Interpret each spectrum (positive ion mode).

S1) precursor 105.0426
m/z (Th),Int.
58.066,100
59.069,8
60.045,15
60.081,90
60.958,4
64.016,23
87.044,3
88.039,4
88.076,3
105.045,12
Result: The ion is C4H6N2Na+. Another ion of the same compound would help confirm this. Retention time: 2.1 min.

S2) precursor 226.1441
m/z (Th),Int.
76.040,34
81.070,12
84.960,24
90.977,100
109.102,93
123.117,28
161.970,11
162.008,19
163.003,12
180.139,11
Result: C12H20NO3+; most likely C12H19NO3 as [M+H]+. No structure assigned. (p = 0.73). Retention time: 2.1 min.
Peak formulas, by exact mass: 180.139: C11H18NO+ (loss of CH2O2); 123.117: C9H15+; 109.102: C8H13+; 81.070: C6H9+; 76.040: C2H6NO2+

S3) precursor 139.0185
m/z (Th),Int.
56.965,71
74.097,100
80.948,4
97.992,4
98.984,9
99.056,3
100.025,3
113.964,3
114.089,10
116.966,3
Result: Reads as inorganic or metal-containing ion. A better scan would help confirm this. (p = 0.78). Retention time: 2.1 min.

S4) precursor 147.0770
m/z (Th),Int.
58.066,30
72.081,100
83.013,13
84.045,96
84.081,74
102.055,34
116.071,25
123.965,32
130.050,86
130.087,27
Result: C5H11N2O3+; most likely C5H10N2O3 as [M+H]+. No structure assigned. (p = 0.71). Retention time: 2.1 min.
Ranked candidates for C5H10N2O3 [M+H]+: Glutamine, NC(=O)CCC(N)C(=O)O, p=0.17; other, p=0.83
Peak formulas, by exact mass: 130.050: C5H8NO3+ (loss of NH3); 102.055: C4H8NO2+ (loss of CH3NO); 84.045: C4H6NO+ (loss of CH5NO2); 83.013: C4H3O2+ (loss of CH8N2O); 72.081: C4H10N+ (loss of CHNO3); 58.066: C3H8N+ (loss of C2H3NO3)

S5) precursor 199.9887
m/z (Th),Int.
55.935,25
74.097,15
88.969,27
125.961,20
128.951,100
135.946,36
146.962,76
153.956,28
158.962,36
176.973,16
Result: Reads as inorganic or metal-containing ion. (p = 0.80). Retention time: 2.1 min.

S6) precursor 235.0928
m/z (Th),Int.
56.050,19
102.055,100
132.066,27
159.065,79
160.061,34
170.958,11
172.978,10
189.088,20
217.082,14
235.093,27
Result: Tentatively Ethylenediaminetriacetic acid, O=C(O)CNCCN(CC(=O)O)CC(=O)O (C8H14N2O6, [M+H]+). Class: Carboxylic acids and derivatives. (p = 0.54). Retention time: 2.2 min.
Ranked candidates for C8H14N2O6 [M+H]+: Ethylenediaminetriacetic acid, O=C(O)CNCCN(CC(=O)O)CC(=O)O, p=0.54; other, p=0.46
Peak formulas, by exact mass: 235.093: C8H15N2O6+ (precursor); 217.082: C8H13N2O5+ (loss of H2O); 189.088: C7H13N2O4+ (loss of CH2O2); 160.061: C6H10NO4+ (loss of C2H5NO2); 159.065: C7H11O4+ (loss of CH4N2O2); 132.066: C5H10NO3+; 102.055: C4H8NO2+; 56.050: C3H6N+

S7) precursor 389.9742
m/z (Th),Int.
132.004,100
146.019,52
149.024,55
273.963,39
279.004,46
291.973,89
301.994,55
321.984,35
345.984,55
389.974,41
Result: Mass differences fit CO2 to 345.984. Retention time: 2.2 min.

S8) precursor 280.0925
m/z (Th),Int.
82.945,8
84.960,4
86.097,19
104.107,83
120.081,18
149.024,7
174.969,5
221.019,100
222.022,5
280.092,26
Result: Likely Glycero-3-phosphocholine, C[N+](C)(C)CCOP(=O)([O-])OCC(O)CO or a close isomer (C8H20NO6P, [M+Na]+). Class: Glycerophospholipids. (p = 0.78). Retention time: 2.2 min.
Ranked candidates for C8H20NO6P [M+Na]+: Glycero-3-phosphocholine, C[N+](C)(C)CCOP(=O)([O-])OCC(O)CO, p=0.37; beta-glycerylphosphocholine, C[N+](C)(C)CCOP(=O)([O-])OC(CO)CO, p=0.05; other, p=0.58
Peak formulas, by exact mass: 280.092: C8H20NNaO6P+ (precursor); 221.019: C5H11NaO6P+ (loss of C3H9N); 120.081: C8H10N+; 104.107: C5H14NO+; 86.097: C5H12N+

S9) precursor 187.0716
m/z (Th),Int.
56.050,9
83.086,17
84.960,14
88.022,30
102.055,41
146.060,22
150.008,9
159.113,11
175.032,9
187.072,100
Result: Best ion formula, uncertain: C7H11N2O4+. The call may need more than this one scan. Retention time: 2.2 min.

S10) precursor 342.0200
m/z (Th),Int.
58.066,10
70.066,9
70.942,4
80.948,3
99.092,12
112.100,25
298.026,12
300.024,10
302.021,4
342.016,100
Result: Fragments with one fitting formula: 99.092 C5H11N2+, 70.066 C4H8N+, 58.066 C3H8N+. Possible markers: 70.066 (proline immonium). Retention time: 2.2 min.

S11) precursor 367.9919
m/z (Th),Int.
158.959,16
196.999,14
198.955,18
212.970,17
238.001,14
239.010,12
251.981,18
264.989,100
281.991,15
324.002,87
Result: Likely iron adduct ion: FeC9H14NO11+. A better scan would help confirm this. (p = 0.77). Retention time: 2.2 min.

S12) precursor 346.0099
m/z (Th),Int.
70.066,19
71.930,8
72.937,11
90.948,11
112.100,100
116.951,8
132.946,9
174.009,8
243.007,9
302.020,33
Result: Likely iron adduct ion: FeC10H14N2O8+. (p = 0.67). Retention time: 2.2 min.

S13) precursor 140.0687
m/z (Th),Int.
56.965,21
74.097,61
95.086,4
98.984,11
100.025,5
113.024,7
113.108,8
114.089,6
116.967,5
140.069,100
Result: No annotation. Retention time: 2.3 min.

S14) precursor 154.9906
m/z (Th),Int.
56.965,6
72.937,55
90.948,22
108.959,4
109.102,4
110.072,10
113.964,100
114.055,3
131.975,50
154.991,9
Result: Reads as inorganic or metal-containing ion. (p = 0.80). Retention time: 2.3 min.

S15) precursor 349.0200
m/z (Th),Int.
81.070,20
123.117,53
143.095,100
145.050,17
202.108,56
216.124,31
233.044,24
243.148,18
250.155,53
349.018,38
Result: Fragments with one fitting formula: 123.117 C9H15+, 81.070 C6H9+. Retention time: 2.3 min.

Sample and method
Species: Mus musculus
Instrument: Q Exactive
Preparation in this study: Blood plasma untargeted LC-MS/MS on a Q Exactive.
Material: blood plasma
Time: 10 weeks
Data set: 2017 Mouse intermittent hypoxia (IH) - Blood plasma
Accession: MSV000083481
